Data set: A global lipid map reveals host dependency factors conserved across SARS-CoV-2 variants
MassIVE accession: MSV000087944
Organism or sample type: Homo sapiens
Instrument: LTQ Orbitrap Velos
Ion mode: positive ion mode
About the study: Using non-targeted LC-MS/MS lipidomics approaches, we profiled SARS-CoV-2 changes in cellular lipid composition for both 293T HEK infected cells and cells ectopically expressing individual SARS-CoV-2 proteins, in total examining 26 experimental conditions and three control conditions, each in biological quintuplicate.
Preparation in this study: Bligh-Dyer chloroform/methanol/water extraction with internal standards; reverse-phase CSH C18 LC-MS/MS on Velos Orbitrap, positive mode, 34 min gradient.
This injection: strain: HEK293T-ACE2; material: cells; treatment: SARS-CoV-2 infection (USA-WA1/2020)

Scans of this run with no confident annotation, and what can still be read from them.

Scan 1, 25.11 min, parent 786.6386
(95.0857 3); (131.0860 5) = C10H11+; (184.0739 20) = C5H15NO4P+; (294.3159 9) = C20H40N+; (321.3152 3);
(339.2901 10) = C21H39O3+; (392.2937 15) = C20H43NO4P+; (395.3528 100) = C25H47O3+; (423.3848 8) = C27H51O3+
Assignment: Tentatively the lipid PE O-40:2 (C45H88NO7P, [M+H]+).

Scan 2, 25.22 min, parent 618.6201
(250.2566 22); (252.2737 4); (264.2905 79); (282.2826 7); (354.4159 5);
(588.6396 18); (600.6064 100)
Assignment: The ion is C41H80NO2+. This scan alone may not settle the call. Some main peaks are unassigned, so the spectrum may be mixed.

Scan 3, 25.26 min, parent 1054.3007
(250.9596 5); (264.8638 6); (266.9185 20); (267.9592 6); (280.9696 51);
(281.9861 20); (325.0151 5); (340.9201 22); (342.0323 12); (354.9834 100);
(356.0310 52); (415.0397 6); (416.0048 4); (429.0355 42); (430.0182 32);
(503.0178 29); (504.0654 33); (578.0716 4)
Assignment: Likely siloxane background ion. This scan alone may not settle the call.

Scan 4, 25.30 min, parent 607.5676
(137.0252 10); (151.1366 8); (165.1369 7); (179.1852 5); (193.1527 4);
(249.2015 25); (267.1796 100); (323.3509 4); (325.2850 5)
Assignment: The ion is C39H75O4+. This scan alone may not settle the call. Some main peaks are unassigned, so the spectrum may be mixed.

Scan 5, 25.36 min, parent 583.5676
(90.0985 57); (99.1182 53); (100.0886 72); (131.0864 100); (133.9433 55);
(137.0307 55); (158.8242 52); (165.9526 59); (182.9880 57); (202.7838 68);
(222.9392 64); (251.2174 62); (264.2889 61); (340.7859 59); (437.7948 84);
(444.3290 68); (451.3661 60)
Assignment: The ion is C37H75O4+. This scan alone may not settle the call.

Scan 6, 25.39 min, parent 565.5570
(95.0859 49) = C7H11+; (97.1014 28) = C7H13+; (99.1171 34) = C7H15+; (109.1015 33) = C8H13+; (111.1171 13) = C8H15+;
(113.1329 19) = C8H17+; (123.1172 25) = C9H15+; (125.1334 7) = C9H17+; (127.1486 11) = C9H19+; (137.1327 10) = C10H17+;
(141.1646 9) = C10H21+; (151.1492 5) = C11H19+; (155.1798 7) = C11H23+; (221.2273 7) = C16H29+; (239.2380 47) = C16H31O+;
(257.2486 18) = C16H33O2+; (297.2798 35) = C19H37O2+; (565.5548 100) = C37H73O3+ (precursor)
Assignment: Tentative composition C37H73O3+. This ion alone may not settle the call.

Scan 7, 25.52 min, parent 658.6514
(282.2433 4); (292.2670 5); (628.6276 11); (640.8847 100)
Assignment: The ion is C44H84NO2+. This scan alone may not settle the call. Some main peaks are unassigned, so the spectrum may be mixed.

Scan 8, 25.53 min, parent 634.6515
(252.2699 5) = C17H34N+; (253.2730 5); (264.2698 43) = C18H34N+; (265.2732 46); (266.2856 100) = C18H36N+;
(282.2802 10) = C18H36NO+; (283.2839 10); (284.2961 18) = C18H38NO+; (368.3902 30) = C24H50NO+; (616.6412 54) = C42H82NO+ (H2O lost);
(634.6552 4) = C42H84NO2+ (precursor)
Assignment: Tentative composition C42H84NO2+.
Candidates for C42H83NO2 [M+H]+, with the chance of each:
N-[(E,2S,3R)-3-hydroxyoctadec-4-en-2-yl]tetracosanamide, CCCCCCCCCCCCCC=CC(O)C(C)NC(=O)CCCCCCCCCCCCCCCCCCCCCCC: 0.12
CCCCCCCCCCCCCC=CC(O)CCNC(=O)CCCCCCCCCCCCCCCCCCCCCCC (in silico): 0.05
CCCCCCCCCCCCCC=CCC(CO)NC(=O)CCCCCCCCCCCCCCCCCCCCCCC (in silico): 0.03
something else: 0.80

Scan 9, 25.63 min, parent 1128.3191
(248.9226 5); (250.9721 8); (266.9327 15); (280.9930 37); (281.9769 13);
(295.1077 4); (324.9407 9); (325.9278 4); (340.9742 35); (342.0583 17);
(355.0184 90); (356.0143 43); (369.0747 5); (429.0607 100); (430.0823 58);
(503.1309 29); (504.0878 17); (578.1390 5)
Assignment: Likely siloxane background ion. This scan alone may not settle the call.

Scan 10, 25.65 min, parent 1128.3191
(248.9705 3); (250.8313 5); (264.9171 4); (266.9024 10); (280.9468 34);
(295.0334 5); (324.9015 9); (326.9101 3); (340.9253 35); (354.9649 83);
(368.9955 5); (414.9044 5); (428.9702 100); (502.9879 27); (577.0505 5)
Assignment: Likely siloxane background ion. This scan alone may not settle the call.

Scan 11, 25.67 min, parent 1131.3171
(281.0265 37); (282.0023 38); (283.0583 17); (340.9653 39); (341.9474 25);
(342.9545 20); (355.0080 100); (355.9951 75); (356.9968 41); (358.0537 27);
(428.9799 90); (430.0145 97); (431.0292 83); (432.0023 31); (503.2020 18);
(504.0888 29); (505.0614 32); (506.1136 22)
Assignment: Likely siloxane background ion. This scan alone may not settle the call.

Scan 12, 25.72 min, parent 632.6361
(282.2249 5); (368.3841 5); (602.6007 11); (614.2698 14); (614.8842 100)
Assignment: The ion is C42H82NO2+. This scan alone may not settle the call. Some main peaks are unassigned, so the spectrum may be mixed.

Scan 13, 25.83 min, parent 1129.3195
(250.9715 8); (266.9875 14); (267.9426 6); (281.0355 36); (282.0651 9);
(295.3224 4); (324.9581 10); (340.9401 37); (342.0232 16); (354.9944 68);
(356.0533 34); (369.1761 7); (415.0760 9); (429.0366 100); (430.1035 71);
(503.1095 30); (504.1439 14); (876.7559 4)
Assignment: Likely siloxane background ion. This scan alone may not settle the call.

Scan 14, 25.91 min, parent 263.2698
(132.1388 100) = C7H18NO+; (146.1548 6) = C8H20NO+
Assignment: Tentative composition C14H35N2O2+.

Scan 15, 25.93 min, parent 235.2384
(118.1229 100) = C6H16NO+; (132.1387 6) = C7H18NO+
Assignment: Tentative composition C12H31N2O2+.

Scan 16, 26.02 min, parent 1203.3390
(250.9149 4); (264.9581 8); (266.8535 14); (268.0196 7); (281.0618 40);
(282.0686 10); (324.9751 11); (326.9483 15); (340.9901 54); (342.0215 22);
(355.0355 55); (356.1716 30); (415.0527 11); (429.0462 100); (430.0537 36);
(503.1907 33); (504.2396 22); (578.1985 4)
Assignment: Likely siloxane background ion. This scan alone may not settle the call.

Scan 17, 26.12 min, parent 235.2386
(118.1229 100) = C6H16NO+; (132.1389 8) = C7H18NO+
Assignment: Tentative composition C12H31N2O2+.

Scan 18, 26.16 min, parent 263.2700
(132.1385 100) = C7H18NO+; (146.1540 8) = C8H20NO+
Assignment: Tentative composition C14H35N2O2+.

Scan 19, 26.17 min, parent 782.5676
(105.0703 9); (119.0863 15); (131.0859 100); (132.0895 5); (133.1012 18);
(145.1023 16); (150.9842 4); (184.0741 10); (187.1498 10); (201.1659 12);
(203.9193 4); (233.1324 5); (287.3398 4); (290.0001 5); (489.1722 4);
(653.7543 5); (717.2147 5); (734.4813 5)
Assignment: Fragments with one fitting formula: 133.1012 C10H13+, 131.0859 C10H11+, 119.0863 C9H11+, 105.0703 C8H9+.

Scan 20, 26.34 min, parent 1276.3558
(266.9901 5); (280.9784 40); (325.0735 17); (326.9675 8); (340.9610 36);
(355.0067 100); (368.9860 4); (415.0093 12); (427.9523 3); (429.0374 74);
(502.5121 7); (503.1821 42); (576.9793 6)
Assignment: Likely siloxane background ion. This scan alone may not settle the call.

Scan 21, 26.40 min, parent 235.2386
(118.1228 100) = C6H16NO+; (132.1386 6) = C7H18NO+
Assignment: Tentative composition C12H31N2O2+.

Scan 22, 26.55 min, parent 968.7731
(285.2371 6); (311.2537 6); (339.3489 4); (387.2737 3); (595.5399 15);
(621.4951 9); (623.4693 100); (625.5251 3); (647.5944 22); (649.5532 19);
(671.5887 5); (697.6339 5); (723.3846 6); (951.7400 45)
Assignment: Tentative composition C63H102NO6+.

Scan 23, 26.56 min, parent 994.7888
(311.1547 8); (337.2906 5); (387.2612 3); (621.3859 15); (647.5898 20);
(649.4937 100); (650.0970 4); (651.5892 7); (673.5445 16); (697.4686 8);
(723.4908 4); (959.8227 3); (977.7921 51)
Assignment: Tentative composition C65H104NO6+. This scan alone may not settle the call.

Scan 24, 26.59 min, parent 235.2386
(118.1230 100) = C6H16NO+; (132.1387 8) = C7H18NO+
Assignment: Tentative composition C12H31N2O2+.

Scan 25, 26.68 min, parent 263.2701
(132.1388 100) = C7H18NO+; (146.1542 6) = C8H20NO+
Assignment: Tentative composition C14H35N2O2+.
